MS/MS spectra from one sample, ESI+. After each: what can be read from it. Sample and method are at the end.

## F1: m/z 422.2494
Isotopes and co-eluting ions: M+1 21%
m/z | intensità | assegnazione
70.0658 | 408 | C4H8N+
72.0815 | 86 | C4H10N+
81.0341 | 207 | C5H5O+
82.0656 | 211 | C5H8N+
84.0450 | 54 | C4H6NO+
84.0813 | 718 | C5H10N+
86.0607 | 97 | C4H8NO+
86.0969 | 77 | C5H12N+
111.0442 | 70 | C6H7O2+
127.0868 | 56 | C6H11N2O+
129.1023 | 112 | C6H13N2O+
155.0815 | 57 | C7H11N2O2+
171.0762 | 60 | C7H11N2O3+
179.1181 | 72 | C10H15N2O+
187.1075 | 81 | C8H15N2O3+
192.1019 | 83 | C11H14NO2+
195.1492 | 479 | C11H19N2O+
207.1128 | 108 | C11H15N2O2+
210.1125 | 193 | C11H16NO3+
225.1231 | 129 | C11H17N2O3+
228.1229 | 220 | C11H18NO4+
241.1545 | 939 | C12H21N2O3+
242.1577 | 54 | 
243.1707 | 113 | C12H23N2O3+
246.1336 | 76 | C11H20NO5+
255.1340 | 104 | 
260.1968 | 199 | C12H26N3O3+
321.1808 | 190 | C17H25N2O4+
338.2070 | 1000 | C17H28N3O4+ (loss of CH8O4)
339.2104 | 72 | 
351.1917 | 85 | C18H27N2O5+ (loss of H9NO3)
368.2180 | 165 | C18H30N3O5+ (loss of 3 H2O)
369.2027 | 103 | C18H29N2O6+ (loss of 2 H2O + NH3)
386.2283 | 232 | C18H32N3O6+ (loss of 2 H2O)
387.2102 | 138 | 
422.2495 | 92 | precursor
C18H36N3O8+; most likely C18H35N3O8 as [M+H]+. No structure assigned. Estimated probability 0.77. Elutes at 509 s. Collision energy 35.

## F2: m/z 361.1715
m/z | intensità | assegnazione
70.0658 | 159 | C4H8N+
72.0814 | 1000 | C4H10N+
84.0450 | 66 | C4H6NO+
84.0813 | 454 | C5H10N+
85.0290 | 81 | C4H5O2+
87.0558 | 92 | C3H7N2O+
102.0554 | 110 | C4H8NO2+
127.0390 | 62 | C6H7O3+
127.0867 | 83 | C6H11N2O+
129.0183 | 258 | C5H5O4+
129.1023 | 674 | C6H13N2O+
130.0500 | 106 | C5H8NO3+
130.0863 | 146 | C6H12NO2+
133.0609 | 64 | C4H9N2O3+
141.1023 | 72 | C7H13N2O+
147.1128 | 226 | C6H15N2O2+
148.0604 | 211 | C5H10NO4+
159.1129 | 223 | C7H15N2O2+
169.0972 | 206 | C8H13N2O2+
175.1189 | 242 | C6H15N4O2+
183.1134 | 64 | C9H15N2O2+
185.0559 | 105 | C7H9N2O4+
185.0811 | 94 | C9H13O4+
186.1236 | 306 | C8H16N3O2+
187.1078 | 232 | C8H15N2O3+
197.0921 | 144 | C9H13N2O3+
201.1234 | 88 | C9H17N2O3+
203.0666 | 127 | C7H11N2O5+
214.1185 | 266 | C9H16N3O3+
227.0654 | 64 | 
228.0500 | 162 | C9H10NO6+
244.0927 | 86 | C9H14N3O5+
245.0770 | 178 | C9H13N2O6+
262.1034 | 259 | C9H16N3O6+ (loss of C5H9NO)
262.1395 | 86 | C10H20N3O5+ (loss of C4H5NO2)
304.8651 | 78 | 
Tentatively Val-Asn-Glu, CC(C)C(N)C(=O)NC(CC(N)=O)C(=O)NC(CCC(=O)O)C(=O)O or a related isomer (C14H24N4O7, [M+H]+). Estimated probability 0.57. Elutes at 511 s. Collision energy 35.
Chance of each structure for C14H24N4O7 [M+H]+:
- Val-Asn-Glu, CC(C)C(N)C(=O)NC(CC(N)=O)C(=O)NC(CCC(=O)O)C(=O)O (57%)
- none of these (43%)

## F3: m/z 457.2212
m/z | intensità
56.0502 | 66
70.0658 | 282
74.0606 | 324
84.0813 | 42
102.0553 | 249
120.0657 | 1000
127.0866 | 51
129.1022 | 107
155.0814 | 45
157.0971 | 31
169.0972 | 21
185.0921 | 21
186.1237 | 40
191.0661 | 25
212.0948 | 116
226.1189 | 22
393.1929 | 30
Low-mass fragments fit 129.1022 C6H13N2O+, 127.0866 C6H11N2O+, 120.0657 C4H10NO3+, 102.0553 C4H8NO2+, 74.0606 C3H8NO+, 70.0658 C4H8N+, 56.0502 C3H6N+. Often a marker: 70.0658 (proline immonium); isomers are possible. The spectrum may be mixed. Elutes at 522 s. Collision energy 35.

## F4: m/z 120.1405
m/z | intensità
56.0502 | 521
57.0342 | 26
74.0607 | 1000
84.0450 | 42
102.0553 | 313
No confident match or formula. The spectrum may be mixed. Elutes at 513 s. Collision energy 35.

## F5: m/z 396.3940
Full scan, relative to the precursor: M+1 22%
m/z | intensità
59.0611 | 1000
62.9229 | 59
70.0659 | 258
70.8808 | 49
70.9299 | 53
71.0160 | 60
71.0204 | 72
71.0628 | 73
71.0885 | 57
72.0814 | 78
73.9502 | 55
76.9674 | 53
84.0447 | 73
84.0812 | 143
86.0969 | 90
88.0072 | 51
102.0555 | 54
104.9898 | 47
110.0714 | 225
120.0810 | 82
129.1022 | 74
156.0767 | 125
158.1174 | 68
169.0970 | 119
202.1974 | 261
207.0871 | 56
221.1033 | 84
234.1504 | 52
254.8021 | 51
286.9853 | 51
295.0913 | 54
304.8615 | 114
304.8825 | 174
Low-mass fragments fit 156.0767 C6H10N3O2+, 129.1022 C6H13N2O+, 120.0810 C8H10N+, 110.0714 C5H8N3+, 102.0555 C4H8NO2+, 86.0969 C5H12N+, 84.0812 C5H10N+, 84.0447 C4H6NO+, 72.0814 C4H10N+, 70.0659 C4H8N+, 59.0611 C2H7N2+. Often a marker: 110.0714 (histidine immonium), 70.0659 (proline immonium); isomers are possible. Tentative formulas, best first: C24H50N3O+, score 0.23. Elutes at 507 s. Collision energy 35.

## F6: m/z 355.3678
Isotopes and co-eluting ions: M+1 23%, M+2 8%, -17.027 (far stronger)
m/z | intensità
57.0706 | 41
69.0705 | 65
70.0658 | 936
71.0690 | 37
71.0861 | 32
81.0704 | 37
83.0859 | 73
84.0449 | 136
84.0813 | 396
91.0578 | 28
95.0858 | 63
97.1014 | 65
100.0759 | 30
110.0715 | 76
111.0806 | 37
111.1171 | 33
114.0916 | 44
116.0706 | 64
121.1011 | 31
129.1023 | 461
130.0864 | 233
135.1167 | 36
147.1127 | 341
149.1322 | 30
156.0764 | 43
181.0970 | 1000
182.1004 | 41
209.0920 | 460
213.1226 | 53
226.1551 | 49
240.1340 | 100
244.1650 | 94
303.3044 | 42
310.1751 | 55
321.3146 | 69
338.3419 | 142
Ion formula C22H47N2O+; adduct and structure open. Another ion of the same compound would help confirm this. Elutes at 520 s. Collision energy 35.

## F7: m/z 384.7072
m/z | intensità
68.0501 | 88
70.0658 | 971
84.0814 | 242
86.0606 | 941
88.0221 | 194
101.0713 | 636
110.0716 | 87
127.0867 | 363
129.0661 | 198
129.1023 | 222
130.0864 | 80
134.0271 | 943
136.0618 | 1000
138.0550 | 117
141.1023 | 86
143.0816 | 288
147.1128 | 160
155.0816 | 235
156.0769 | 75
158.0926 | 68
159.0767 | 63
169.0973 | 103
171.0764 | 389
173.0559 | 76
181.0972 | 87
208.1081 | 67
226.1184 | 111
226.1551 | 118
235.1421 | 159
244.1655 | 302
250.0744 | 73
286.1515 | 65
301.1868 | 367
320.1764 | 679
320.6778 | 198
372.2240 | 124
Low-mass fragments fit 173.0559 C6H9N2O4+, 171.0764 C7H11N2O3+, 169.0973 C8H13N2O2+, 159.0767 C6H11N2O3+, 158.0926 C6H12N3O2+, 156.0769 C6H10N3O2+, 155.0816 C7H11N2O2+, 147.1128 C6H15N2O2+, 143.0816 C6H11N2O2+, 141.1023 C7H13N2O+, 138.0550 C7H8NO2+, 136.0618 C5H6N5+, 130.0864 C6H12NO2+, 129.1023 C6H13N2O+, 129.0661 C5H9N2O2+, 127.0867 C6H11N2O+, 110.0716 C5H8N3+, 101.0713 C4H9N2O+, 86.0606 C4H8NO+, 84.0814 C5H10N+, 70.0658 C4H8N+, 68.0501 C4H6N+. Often a marker: 136.0618 (protonated adenine), 84.0814 (lysine or pipecolate immonium), 70.0658 (proline immonium); isomers are possible. The spectrum may be mixed. Elutes at 508 s. Collision energy 35.

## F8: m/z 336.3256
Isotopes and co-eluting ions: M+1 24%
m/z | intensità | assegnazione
55.0550 | 271 | C4H7+
57.0707 | 241 | C4H9+
67.0548 | 330 | C5H7+
69.0706 | 623 | C5H9+
70.0659 | 575 | C4H8N+
72.0813 | 188 | C4H10N+
81.0705 | 840 | C6H9+
83.0861 | 626 | C6H11+
84.0812 | 233 | C5H10N+
86.0606 | 163 | C4H8NO+
86.0969 | 540 | C5H12N+
95.0860 | 1000 | C7H11+
97.0652 | 140 | C6H9O+
97.1017 | 477 | C7H13+
100.0759 | 272 | C5H10NO+
104.1073 | 916 | C5H14NO+
107.0858 | 309 | C8H11+
109.1015 | 661 | C8H13+
110.0715 | 287 | 
111.1171 | 182 | C8H15+
114.0916 | 191 | C6H12NO+
121.1012 | 248 | C9H13+
123.1171 | 447 | C9H15+
129.1022 | 168 | 
133.1014 | 173 | C10H13+
135.1169 | 318 | C10H15+
137.1322 | 228 | C10H17+
142.1227 | 143 | C8H16NO+
149.1325 | 239 | C11H17+
156.0769 | 145 | 
175.1190 | 219 | 
202.9772 | 919 | 
273.0901 | 189 | 
301.2888 | 263 | C22H37+ (loss of H2O + NH3)
319.2995 | 863 | C22H39O+ (loss of NH3)
336.3250 | 172 | precursor
Tentative composition C22H42NO+. A better scan would help confirm this. Estimated probability 0.83. Elutes at 514 s. Collision energy 35.

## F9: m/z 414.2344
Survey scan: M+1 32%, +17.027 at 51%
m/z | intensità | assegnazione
70.0658 | 1000 | C4H8N+
72.0815 | 149 | C4H10N+
84.0451 | 103 | C4H6NO+
84.0812 | 271 | C5H10N+
86.0606 | 317 | C4H8NO+
86.0971 | 112 | C5H12N+
110.0716 | 164 | C5H8N3+
112.0873 | 66 | C5H10N3+
119.0856 | 70 | C9H11+
120.0117 | 119 | 
120.0810 | 108 | C8H10N+
127.0867 | 328 | C6H11N2O+
129.1023 | 488 | C6H13N2O+
130.0864 | 87 | C6H12NO2+
141.1027 | 60 | C7H13N2O+
143.0818 | 256 | C6H11N2O2+
147.1130 | 201 | C6H15N2O2+
153.0660 | 103 | C7H9N2O2+
155.0816 | 233 | C7H11N2O2+
159.0765 | 82 | C6H11N2O3+
171.0760 | 251 | C7H11N2O3+
175.1192 | 85 | C6H15N4O2+
192.0325 | 208 | 
194.0477 | 84 | 
201.9978 | 356 | C4H2N4O6+•
212.0955 | 64 | 
226.1550 | 289 | C11H20N3O2+
244.1654 | 587 | C11H22N3O3+
286.1397 | 63 | C12H20N3O5+
290.3376 | 68 | 
301.1866 | 256 | 
304.8802 | 259 | 
318.2882 | 63 | 
344.9769 | 77 | 
396.2238 | 94 | C18H30N5O5+ (loss of H2O)
414.2344 | 699 | precursor
Tentative composition C18H32N5O6+. Estimated probability 0.83. Elutes at 520 s. Collision energy 35.
Chance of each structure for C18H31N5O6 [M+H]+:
- CC(NC=O)C(=O)NC(C)C(=O)N1CCCC1C(=O)NC(CCCCN)C(=O)O (11%)
- CC(=O)NC(C)C(=O)NCC(=O)N1CCCC1C(=O)NC(CCCCN)C(=O)O (7%)
- CC=C(N)C(=O)NC(CO)C(=O)N1CCCC1C(=O)NC(CCCCN)C(=O)O (in silico) (4%)
- none of these (78%)

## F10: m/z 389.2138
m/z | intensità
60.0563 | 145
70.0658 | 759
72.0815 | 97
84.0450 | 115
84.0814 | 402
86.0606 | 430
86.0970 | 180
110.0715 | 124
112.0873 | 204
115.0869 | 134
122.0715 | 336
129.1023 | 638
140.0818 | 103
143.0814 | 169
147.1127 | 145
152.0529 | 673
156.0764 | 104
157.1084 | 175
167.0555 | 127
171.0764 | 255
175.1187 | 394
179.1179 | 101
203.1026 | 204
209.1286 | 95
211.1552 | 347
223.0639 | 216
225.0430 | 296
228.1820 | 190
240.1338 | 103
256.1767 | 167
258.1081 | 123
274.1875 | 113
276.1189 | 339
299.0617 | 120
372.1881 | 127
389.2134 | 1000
Neutral losses: NH3 to 372.1881. Low-mass fragments fit 171.0764 C7H11N2O3+, 157.1084 C6H13N4O+, 147.1127 C6H15N2O2+, 143.0814 C6H11N2O2+, 140.0818 C6H10N3O+, 129.1023 C6H13N2O+, 122.0715 C6H8N3+, 115.0869 C5H11N2O+, 112.0873 C5H10N3+, 110.0715 C5H8N3+, 86.0970 C5H12N+, 86.0606 C4H8NO+, 84.0814 C5H10N+, 84.0450 C4H6NO+, 72.0815 C4H10N+, 70.0658 C4H8N+. Often a marker: 110.0715 (histidine immonium), 86.0970 (leucine or isoleucine immonium), 84.0814 (lysine or pipecolate immonium); isomers are possible. Elutes at 512 s. Collision energy 35.

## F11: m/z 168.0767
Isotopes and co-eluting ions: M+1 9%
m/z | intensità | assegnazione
81.0453 | 69 | C4H5N2+ (loss of C3H5NO2)
83.0609 | 30 | 
87.0445 | 262 | C4H7O2+ (loss of C3H3N3)
88.0480 | 25 | 
95.0608 | 799 | C5H7N2+ (loss of C2H3NO2)
96.0642 | 26 | 
97.0764 | 58 | C5H9N2+ (loss of C2HNO2)
107.0607 | 163 | C6H7N2+ (loss of CH3NO2)
109.0637 | 58 | 
124.0870 | 1000 | C6H10N3+ (loss of CO2)
125.0903 | 31 | 
168.0766 | 394 | precursor
[M+H]+ of C7H9N3O2, probably Spinacine, O=C(O)C1Cc2[nH]cnc2CN1. Estimated probability 0.76. Elutes at 507 s. Collision energy 35.
Chance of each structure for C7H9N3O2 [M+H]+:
- Spinacine, O=C(O)C1Cc2[nH]cnc2CN1 (76%)
- none of these (24%)

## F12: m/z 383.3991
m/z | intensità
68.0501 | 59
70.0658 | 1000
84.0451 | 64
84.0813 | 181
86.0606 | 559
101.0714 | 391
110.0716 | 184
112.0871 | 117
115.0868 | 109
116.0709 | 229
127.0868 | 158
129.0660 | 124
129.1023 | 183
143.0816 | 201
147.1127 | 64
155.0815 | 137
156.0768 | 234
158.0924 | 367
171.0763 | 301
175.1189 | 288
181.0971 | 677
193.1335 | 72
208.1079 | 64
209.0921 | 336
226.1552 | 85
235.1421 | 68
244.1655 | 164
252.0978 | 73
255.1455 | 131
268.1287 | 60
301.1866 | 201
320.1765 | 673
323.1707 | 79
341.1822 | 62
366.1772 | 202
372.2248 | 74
Tentative composition C24H51N2O+. Another ion of the same compound would help confirm this. The spectrum may be mixed. Elutes at 518 s. Collision energy 35.

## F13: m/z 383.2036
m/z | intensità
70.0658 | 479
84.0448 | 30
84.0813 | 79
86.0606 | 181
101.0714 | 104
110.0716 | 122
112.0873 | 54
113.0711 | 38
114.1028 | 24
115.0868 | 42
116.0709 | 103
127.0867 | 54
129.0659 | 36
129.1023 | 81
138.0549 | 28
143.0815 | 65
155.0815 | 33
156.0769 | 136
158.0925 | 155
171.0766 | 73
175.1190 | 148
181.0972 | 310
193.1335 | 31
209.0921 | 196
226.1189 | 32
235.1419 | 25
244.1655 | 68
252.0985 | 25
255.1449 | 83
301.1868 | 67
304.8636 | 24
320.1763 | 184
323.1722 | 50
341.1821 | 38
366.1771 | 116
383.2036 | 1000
Low-mass fragments fit 171.0766 C7H11N2O3+, 158.0925 C6H12N3O2+, 156.0769 C6H10N3O2+, 143.0815 C6H11N2O2+, 129.1023 C6H13N2O+, 129.0659 C5H9N2O2+, 127.0867 C6H11N2O+, 116.0709 C5H10NO2+, 115.0868 C5H11N2O+, 113.0711 C5H9N2O+, 112.0873 C5H10N3+, 110.0716 C5H8N3+, 101.0714 C4H9N2O+, 86.0606 C4H8NO+, 84.0813 C5H10N+, 84.0448 C4H6NO+, 70.0658 C4H8N+. Often a marker: 110.0716 (histidine immonium), 84.0813 (lysine or pipecolate immonium), 70.0658 (proline immonium); isomers are possible. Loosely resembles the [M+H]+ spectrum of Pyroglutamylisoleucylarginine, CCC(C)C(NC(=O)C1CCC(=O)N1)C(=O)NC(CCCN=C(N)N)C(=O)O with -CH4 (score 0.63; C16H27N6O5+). The spectrum may be mixed. Elutes at 519 s. Collision energy 35.

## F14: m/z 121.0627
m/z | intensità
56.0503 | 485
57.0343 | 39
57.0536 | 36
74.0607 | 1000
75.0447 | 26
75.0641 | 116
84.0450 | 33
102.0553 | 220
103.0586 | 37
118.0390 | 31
Low-mass fragments fit 74.0607 C3H8NO+, 56.0503 C3H6N+. The spectrum may be mixed. Elutes at 518 s. Collision energy 35.

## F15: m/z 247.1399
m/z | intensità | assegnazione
72.0815 | 32 | 
84.0813 | 1000 | C5H10N+
85.0847 | 64 | 
101.1077 | 37 | 
129.1024 | 206 | C6H13N2O+
130.0864 | 53 | C6H12NO2+
147.1128 | 157 | C6H15N2O2+
188.0919 | 20 | 
229.1547 | 186 | 
230.1581 | 25 | 
247.1404 | 40 | precursor
Tentative composition C9H19N4O4+. Estimated probability 0.51. The spectrum may be mixed. Elutes at 515 s. Collision energy 35.

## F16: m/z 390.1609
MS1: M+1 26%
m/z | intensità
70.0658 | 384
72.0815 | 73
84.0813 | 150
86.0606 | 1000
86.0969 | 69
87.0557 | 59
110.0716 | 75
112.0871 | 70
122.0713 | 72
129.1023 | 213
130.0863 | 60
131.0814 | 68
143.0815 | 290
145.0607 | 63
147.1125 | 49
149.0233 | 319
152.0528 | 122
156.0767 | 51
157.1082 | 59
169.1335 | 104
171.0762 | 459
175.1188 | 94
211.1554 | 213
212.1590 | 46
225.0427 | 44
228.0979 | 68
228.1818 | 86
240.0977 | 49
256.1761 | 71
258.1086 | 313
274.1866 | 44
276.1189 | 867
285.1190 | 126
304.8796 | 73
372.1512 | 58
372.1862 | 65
Low-mass fragments fit 171.0762 C7H11N2O3+, 157.1082 C6H13N4O+, 156.0767 C6H10N3O2+, 145.0607 C5H9N2O3+, 143.0815 C6H11N2O2+, 131.0814 C5H11N2O2+, 130.0863 C6H12NO2+, 129.1023 C6H13N2O+, 122.0713 C6H8N3+, 112.0871 C5H10N3+, 110.0716 C5H8N3+, 87.0557 C3H7N2O+, 86.0969 C5H12N+, 86.0606 C4H8NO+, 84.0813 C5H10N+, 72.0815 C4H10N+, 70.0658 C4H8N+. Often a marker: 84.0813 (lysine or pipecolate immonium), 70.0658 (proline immonium); isomers are possible. Tentative formulas, best first: C14H24N5O8+, score 0.36. Elutes at 522 s. Collision energy 35.

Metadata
Organism: Bacteroides fragilis
Mass spectrometer: Thermo Q-Exactive HF
This injection: material: microbial cells; strain: ATCC 25285; method: HILIC-HRMS; treatment: 13C-labelled inulin tracer; time: 24 h
Data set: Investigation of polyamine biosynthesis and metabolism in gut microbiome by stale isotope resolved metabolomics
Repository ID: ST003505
